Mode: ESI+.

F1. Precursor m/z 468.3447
tall [above 30% of base peak]: 104.1066 [C5H14NO+] / 124.9987 [C2H6O4P+] / 184.0728 / 466.3284 / 468.3462 [C23H51NO6P+ (precursor)]
medium [10-30%]: 86.0962 [C5H12N+] / 166.0617 [C5H13NO3P+] / 181.0254 / 240.0953 [C8H19NO5P+]
short [below 10%]: 98.9837 [H4O4P+] / 105.1112 / 185.0786 / 465.2456 / 465.2828
-> Tentatively the lipid LPC O-15:0 (C23H50NO6P, [M+H]+). RT 413 s.

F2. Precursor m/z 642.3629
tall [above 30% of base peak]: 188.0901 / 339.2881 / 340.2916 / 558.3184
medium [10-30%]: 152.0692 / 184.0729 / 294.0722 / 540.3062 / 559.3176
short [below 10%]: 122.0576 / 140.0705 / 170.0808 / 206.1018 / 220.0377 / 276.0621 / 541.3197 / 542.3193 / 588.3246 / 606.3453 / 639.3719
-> Ranked ion formulas (unconfirmed): C36H52NO9+ 0.20; C29H56NO14+ 0.10. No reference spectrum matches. RT 419 s.

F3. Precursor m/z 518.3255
tall [above 30% of base peak]: 184.0724
medium [10-30%]: 104.1069 [C5H14NO+] / 518.3182 [C26H49NO7P+ (precursor)]
short [below 10%]: 86.0979 / 124.9988 [C2H6O4P+] / 146.9813 / 185.0740 / 258.1060 / 311.2560 [C19H35O3+] / 317.1223 / 335.2599 / 457.2236 / 500.3156
-> Ion C26H49NO7P+, likely [M+H]+ of C26H48NO7P; structure open. Class: Glycerophospholipids. RT 391 s.

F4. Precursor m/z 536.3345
tall [above 30% of base peak]: 184.0719
medium [10-30%]: 104.1065 [C5H14NO+] / 518.3233 [C26H49NO7P+]
short [below 10%]: 86.0967 / 105.1104 / 124.9983 [C2H6O4P+] / 185.0748 / 186.0779 / 258.1104 / 335.2541 / 500.3167 / 519.3273 / 534.3210
-> Tentatively the lipid LPC 18:2;O (C26H50NO8P, [M+H]+). RT 351 s.

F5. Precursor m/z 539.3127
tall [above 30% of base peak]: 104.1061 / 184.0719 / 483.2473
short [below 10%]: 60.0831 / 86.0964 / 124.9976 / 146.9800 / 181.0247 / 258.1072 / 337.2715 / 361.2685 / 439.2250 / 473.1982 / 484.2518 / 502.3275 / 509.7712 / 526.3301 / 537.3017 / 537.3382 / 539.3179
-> Losses from the precursor: C4H8 to 483.2473. By mass alone: 104.1061 C5H14NO+. No confident formula. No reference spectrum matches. RT 410 s.

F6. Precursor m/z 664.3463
tall [above 30% of base peak]: 361.2730 [C23H37O3+]
medium [10-30%]: 188.0904 [C8H14NO4+] / 220.0357 / 362.2767
short [below 10%]: 105.0690 / 107.0835 / 119.0850 [C9H11+] / 121.0991 / 129.0515 / 131.0845 / 133.1009 / 147.1133 / 152.0701 / 157.0994 / 171.1153 / 201.1622 / 203.1769 [C15H23+] / 206.1010 / 250.0484 / 268.0559 / 269.2249 [C20H29+] / 286.0681 / 290.0378 / 304.0763 / 326.0595 / 363.2807 / 580.2994 / 622.0236
-> Ion C31H55NO12P+, likely [M+H]+ of C31H54NO12P; structure open. RT 393 s.
Candidates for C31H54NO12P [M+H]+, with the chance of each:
  CCCCCC=CCC=CCC=CCC=CCCCC(=O)OC(CO)COP(=O)(O)OCCNCC1(O)OCC(O)C(O)C1O (in silico): 15%
  CCCCCC=CCC=CCC=CCC=CCCCC(=O)OCC(O)COP(=O)(O)OCCNCC1(O)OCC(O)C(O)C1O (in silico): 6%
  none of these: 79%

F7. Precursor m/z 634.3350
tall [above 30% of base peak]: 361.2735 [C23H37O3+]
medium [10-30%]: 220.0351 [C7H11NO5P+] / 362.2768
short [below 10%]: 79.0569 / 93.0693 [C7H9+] / 95.0869 / 119.0869 / 121.0990 [C9H13+] / 129.0547 [C6H9O3+] / 157.1006 [C12H13+] / 158.0803 [C7H12NO3+] / 176.0947 / 184.0720 / 203.1755 / 256.0580 / 269.2258 [C20H29+] / 274.0673 / 335.2241 / 337.2707 / 363.2784 / 632.3494
-> Best ion formula, uncertain: C30H53NO11P+. RT 399 s.

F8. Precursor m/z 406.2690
tall [above 30% of base peak]: 114.0651 [C4H8N3O+] / 193.1566 [C13H21O+]
medium [10-30%]: 293.2090 [C18H29O3+]
short [below 10%]: 95.0495 [C6H7O+] / 105.0691 [C8H9+] / 115.0689 / 133.0976 [C5H13N2O2+] / 135.0779 / 171.1163 [C13H15+] / 194.1607 / 275.1960 / 294.2123
-> Best ion formula, uncertain: C22H36N3O4+. This ion alone may not settle the call. RT 338 s.

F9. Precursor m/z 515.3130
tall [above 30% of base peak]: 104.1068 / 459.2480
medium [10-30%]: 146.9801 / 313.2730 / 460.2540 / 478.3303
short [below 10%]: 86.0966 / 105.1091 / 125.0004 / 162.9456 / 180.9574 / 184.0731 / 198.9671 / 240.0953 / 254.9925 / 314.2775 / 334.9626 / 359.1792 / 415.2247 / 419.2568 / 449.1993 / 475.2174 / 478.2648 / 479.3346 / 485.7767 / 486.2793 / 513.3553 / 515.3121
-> Losses from the precursor: C4H8 to 459.2480. By mass alone: 104.1068 C5H14NO+, 86.0966 C5H12N+. Ranked ion formulas (unconfirmed): C26H47N2O6S+ 0.19. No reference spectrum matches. RT 422 s.

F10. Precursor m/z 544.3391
tall [above 30% of base peak]: 184.0719
medium [10-30%]: 104.1064 [C5H14NO+] / 483.2470 / 544.3393 [C28H51NO7P+ (precursor)]
short [below 10%]: 86.0960 / 105.1099 / 124.9986 [C2H6O4P+] / 146.9800 / 185.0746 / 258.1081 / 337.2721 / 484.2521 / 526.3296 [C28H49NO6P+] / 527.3315 / 542.3215
-> Probably LPC 20:4, C28H50NO7P, as [M+H]+. RT 410 s.

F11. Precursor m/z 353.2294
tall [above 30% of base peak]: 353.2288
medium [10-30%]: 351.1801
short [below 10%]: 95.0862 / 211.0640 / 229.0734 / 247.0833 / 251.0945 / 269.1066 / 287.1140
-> Best ion formula, uncertain: C18H34NaO5+. This scan alone may not settle the call. RT 312 s.

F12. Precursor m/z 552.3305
tall [above 30% of base peak]: 184.0721
medium [10-30%]: 104.1061 [C5H14NO+] / 552.3306 [C26H51NO9P+ (precursor)]
short [below 10%]: 86.0975 / 105.1091 / 124.9978 [C2H6O4P+] / 166.0617 / 185.0722 / 258.1089 / 412.2044 [C17H35NO8P+] / 452.2368 / 516.3120 / 534.3195 [C26H49NO8P+] / 535.3143 / 536.3211
-> Tentatively the lipid LPC 18:2;O2 (C26H50NO9P, [M+H]+). RT 323 s.

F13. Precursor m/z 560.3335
tall [above 30% of base peak]: 104.1067 [C5H14NO+] / 184.0724
medium [10-30%]: 499.2445 / 542.3218 [C28H49NO7P+]
short [below 10%]: 146.9803 / 185.0703 / 375.2481 [C23H35O4+] / 524.3171 / 543.3251 / 558.3239 / 560.3351 [C28H51NO8P+ (precursor)]
-> Ion C28H51NO8P+, likely [M+H]+ of C28H50NO8P; structure open. Class: Glycerophospholipids. RT 352 s.

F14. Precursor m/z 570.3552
tall [above 30% of base peak]: 114.0910 [C6H12NO+] / 184.0718
medium [10-30%]: 104.1060 [C5H14NO+] / 570.3536 [C30H53NO7P+ (precursor)]
short [below 10%]: 86.0960 [C5H12N+] / 146.9794 / 155.1181 / 164.1066 [C10H14NO+] / 185.0728 / 322.2587 / 361.2725 [C23H37O3+] / 387.2825 / 478.2603 / 509.2576 / 567.3144 / 567.3506
-> Ion C30H53NO7P+, likely [M+H]+ of C30H52NO7P; structure open. RT 420 s.

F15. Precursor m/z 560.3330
tall [above 30% of base peak]: 184.0717
medium [10-30%]: 104.1064 [C5H14NO+] / 185.0740 / 542.3219 [C28H49NO7P+]
short [below 10%]: 86.0976 / 155.0677 [C8H11O3+] / 258.1053
-> Ion C28H51NO8P+, likely [M+H]+ of C28H50NO8P; structure open. Class: Glycerophospholipids. RT 374 s.

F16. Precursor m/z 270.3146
tall [above 30% of base peak]: 158.1891 [C10H24N+] / 270.3147 [C18H40N+ (precursor)]
short [below 10%]: 136.9303 / 154.9429 / 156.1741 [C10H22N+] / 159.1934
-> Likely Dimethyldioctylammonium, CCCCCCCC[N+](C)(C)CCCCCCCC (C18H40N, [M]+). Class: Organonitrogen compounds. RT 401 s.
Candidates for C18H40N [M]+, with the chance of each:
  Dimethyldioctylammonium, CCCCCCCC[N+](C)(C)CCCCCCCC: 83%
  none of these: 17%

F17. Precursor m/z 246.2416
tall [above 30% of base peak]: 246.2406 [C14H32NO2+ (precursor)]
medium [10-30%]: 106.0855 [C4H12NO2+] / 228.2310 [C14H30NO+]
short [below 10%]: 102.0908 [C5H12NO+] / 149.0024 / 184.2042 [C12H26N+]
-> Composition C14H32NO2+; not identified further. RT 303 s.
Candidates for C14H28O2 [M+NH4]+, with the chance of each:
  Myristic acid, CCCCCCCCCCCCCC(=O)O: 30%
  none of these: 70%

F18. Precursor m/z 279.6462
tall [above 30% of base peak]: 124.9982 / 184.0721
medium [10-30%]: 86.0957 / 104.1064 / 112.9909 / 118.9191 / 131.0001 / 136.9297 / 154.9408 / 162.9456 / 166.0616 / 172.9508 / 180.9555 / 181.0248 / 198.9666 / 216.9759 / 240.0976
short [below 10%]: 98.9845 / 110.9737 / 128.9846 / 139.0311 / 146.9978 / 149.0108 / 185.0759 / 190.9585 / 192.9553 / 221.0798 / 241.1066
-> No confident formula. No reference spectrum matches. RT 403 s.

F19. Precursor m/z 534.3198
tall [above 30% of base peak]: 184.0722
medium [10-30%]: 104.1063 [C5H14NO+] / 534.3168 [C26H49NO8P+ (precursor)]
short [below 10%]: 86.0945 / 124.9974 / 185.0755 / 518.3279 / 520.3369
-> Probably PC 18:2, C26H48NO8P, as [M+H]+. RT 354 s.

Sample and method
Source given for the study: food metagenome
Acquired on: maXis
Method: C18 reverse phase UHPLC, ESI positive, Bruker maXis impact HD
Setting: solid material, frozen
Material: Beef_steaks_and_meat_cooked
Extract: ethanol-water (19:1)
Data set: GFOP - Food - Beverage - Data set 1
Keywords: GFOP, Food, Beverage, FoodOmics, untargeted metabolomics
Accession: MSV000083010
